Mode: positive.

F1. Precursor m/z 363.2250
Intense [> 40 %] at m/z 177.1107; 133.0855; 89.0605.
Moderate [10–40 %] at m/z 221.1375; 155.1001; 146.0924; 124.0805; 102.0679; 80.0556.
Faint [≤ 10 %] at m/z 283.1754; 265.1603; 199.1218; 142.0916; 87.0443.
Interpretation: Low-mass fragments fit 89.0605 C4H9O2+, 87.0443 C4H7O2+. Possible markers: 89.0605 (polyethylene glycol unit). Observed at 3.3 min.

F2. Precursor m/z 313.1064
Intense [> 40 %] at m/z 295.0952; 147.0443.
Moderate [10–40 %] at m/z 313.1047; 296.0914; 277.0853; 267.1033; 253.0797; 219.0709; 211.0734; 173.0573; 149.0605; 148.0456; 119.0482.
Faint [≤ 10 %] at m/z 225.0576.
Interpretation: Composition C18H17O5+; not identified further. This scan alone may not settle the call. Observed at 3.2 min.

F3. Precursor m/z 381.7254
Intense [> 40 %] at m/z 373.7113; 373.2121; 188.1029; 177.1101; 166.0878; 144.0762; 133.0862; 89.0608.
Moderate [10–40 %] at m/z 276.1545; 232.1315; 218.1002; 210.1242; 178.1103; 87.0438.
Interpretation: Low-mass fragments fit 144.0762 C5H10N3O2+, 133.0862 C6H13O3+, 87.0438 C4H7O2+. Possible markers: 133.0862 (polyethylene glycol unit). Observed at 3.3 min.

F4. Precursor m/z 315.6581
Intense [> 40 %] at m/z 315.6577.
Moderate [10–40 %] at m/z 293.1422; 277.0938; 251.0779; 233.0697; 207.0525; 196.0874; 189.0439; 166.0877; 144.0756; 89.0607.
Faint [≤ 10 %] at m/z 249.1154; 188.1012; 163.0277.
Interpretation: Not annotated. Observed at 3.1 min.

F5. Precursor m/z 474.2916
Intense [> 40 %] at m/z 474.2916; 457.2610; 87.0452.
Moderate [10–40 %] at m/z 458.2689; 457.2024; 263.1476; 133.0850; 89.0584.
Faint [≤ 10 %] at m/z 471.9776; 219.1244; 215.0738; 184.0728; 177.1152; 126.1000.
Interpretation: Best ion formula, uncertain: C20H44NO11+. This scan alone may not settle the call. Observed at 3.2 min.

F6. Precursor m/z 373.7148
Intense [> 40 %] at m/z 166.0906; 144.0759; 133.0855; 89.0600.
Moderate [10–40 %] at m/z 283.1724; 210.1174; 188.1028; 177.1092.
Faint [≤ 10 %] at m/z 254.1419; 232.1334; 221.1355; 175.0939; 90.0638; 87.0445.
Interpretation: Low-mass fragments fit 144.0759 C5H10N3O2+, 89.0600 C4H9O2+, 87.0445 C4H7O2+. Possible markers: 89.0600 (polyethylene glycol unit). Observed at 3.3 min.

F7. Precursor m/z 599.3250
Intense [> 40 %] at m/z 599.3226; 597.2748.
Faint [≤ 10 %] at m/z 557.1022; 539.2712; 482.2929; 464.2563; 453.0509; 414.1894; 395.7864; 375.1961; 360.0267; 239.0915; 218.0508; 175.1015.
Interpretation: Best ion formula, uncertain: C25H52NaO14+. Another ion of the same compound would help confirm this. Observed at 3.1 min.

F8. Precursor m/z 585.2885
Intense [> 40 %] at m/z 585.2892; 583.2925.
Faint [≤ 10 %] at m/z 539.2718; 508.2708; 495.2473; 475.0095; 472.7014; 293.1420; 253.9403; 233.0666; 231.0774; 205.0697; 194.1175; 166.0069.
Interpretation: Best ion formula, uncertain: C24H50KO13+. This scan alone may not settle the call. Observed at 3.0 min.

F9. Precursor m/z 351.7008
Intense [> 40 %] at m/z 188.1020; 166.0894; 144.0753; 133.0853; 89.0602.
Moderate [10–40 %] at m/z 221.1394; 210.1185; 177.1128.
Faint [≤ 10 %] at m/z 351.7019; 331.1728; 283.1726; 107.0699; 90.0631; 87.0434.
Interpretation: Low-mass fragments fit 107.0699 C4H11O3+, 89.0602 C4H9O2+, 87.0434 C4H7O2+. Possible markers: 89.0602 (polyethylene glycol unit). Observed at 3.2 min.

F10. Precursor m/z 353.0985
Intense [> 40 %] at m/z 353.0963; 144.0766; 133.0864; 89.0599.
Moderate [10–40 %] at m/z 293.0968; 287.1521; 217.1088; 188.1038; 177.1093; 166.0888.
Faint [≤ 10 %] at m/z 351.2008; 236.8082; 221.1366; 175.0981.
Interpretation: Best ion formula, uncertain: C18H18NaO6+. Observed at 3.2 min.
Peak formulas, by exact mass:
89.0599: C4H9O2+
133.0864: C6H13O3+
353.0963: precursor

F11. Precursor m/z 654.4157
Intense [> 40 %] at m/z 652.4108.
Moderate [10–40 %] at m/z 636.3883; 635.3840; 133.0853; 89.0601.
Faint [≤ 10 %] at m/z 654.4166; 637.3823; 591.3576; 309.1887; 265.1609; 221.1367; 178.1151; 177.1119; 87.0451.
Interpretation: Tentatively HO-PEG14-OH, OCCOCCOCCOCCOCCOCCOCCOCCOCCOCCOCCOCCOCCOCCO (C28H58O15, [M+NH4]+). The selected precursor is its M+2 isotope peak. Observed at 3.2 min.

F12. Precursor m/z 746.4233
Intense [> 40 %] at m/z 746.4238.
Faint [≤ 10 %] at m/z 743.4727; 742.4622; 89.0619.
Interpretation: Best ion formula, uncertain: C32H66NaO17+. The selected precursor is its M+1 isotope peak. Observed at 3.3 min.

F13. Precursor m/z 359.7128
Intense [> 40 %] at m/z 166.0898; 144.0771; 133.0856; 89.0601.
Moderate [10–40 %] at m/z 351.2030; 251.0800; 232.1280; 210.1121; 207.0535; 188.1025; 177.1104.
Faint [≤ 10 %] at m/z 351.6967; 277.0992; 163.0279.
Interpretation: Low-mass fragments fit 89.0601 C4H9O2+. Possible markers: 89.0601 (polyethylene glycol unit). Observed at 3.2 min.

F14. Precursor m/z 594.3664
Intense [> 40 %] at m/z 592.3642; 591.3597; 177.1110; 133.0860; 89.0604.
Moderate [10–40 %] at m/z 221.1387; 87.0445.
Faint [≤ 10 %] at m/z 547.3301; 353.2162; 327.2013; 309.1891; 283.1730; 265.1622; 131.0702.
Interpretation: Likely formula C25H52O14 ([M+NH4]+, ion C25H56NO14+). Class: Organooxygen compounds. Observed at 3.1 min.
Candidates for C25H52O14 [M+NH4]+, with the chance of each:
OCCOCCOCCOCCOCCOCCOCCOCCOCCOCCOCCOCCOCO (in silico), p=0.08
OCCOCCOCCOCCOCCOCCOCCOCCOCCOCCOCCOCC(O)CO (in silico), p=0.05
not listed, p=0.87
Peak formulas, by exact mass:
87.0445: C4H7O2+
89.0604: C4H9O2+
131.0702: C6H11O3+
133.0860: C6H13O3+
177.1110: C8H17O4+
221.1387: C10H21O5+
283.1730: C12H27O7+
309.1891: C14H29O7+
327.2013: C14H31O8+
547.3301: C24H51O13+

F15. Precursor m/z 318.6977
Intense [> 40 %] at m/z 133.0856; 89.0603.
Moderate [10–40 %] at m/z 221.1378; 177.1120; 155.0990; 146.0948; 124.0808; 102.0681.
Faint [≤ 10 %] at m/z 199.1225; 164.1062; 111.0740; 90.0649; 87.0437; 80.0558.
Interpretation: Low-mass fragments fit 89.0603 C4H9O2+, 87.0437 C4H7O2+. Possible markers: 89.0603 (polyethylene glycol unit). Observed at 3.2 min.

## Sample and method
Organism or sample type: Homo sapiens
MS platform: maXis
Study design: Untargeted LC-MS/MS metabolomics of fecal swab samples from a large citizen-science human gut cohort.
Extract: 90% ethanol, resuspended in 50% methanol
Clinical group: healthy
Material: feces
Data set: AmericanGut3K dataset
Keywords: Fecal
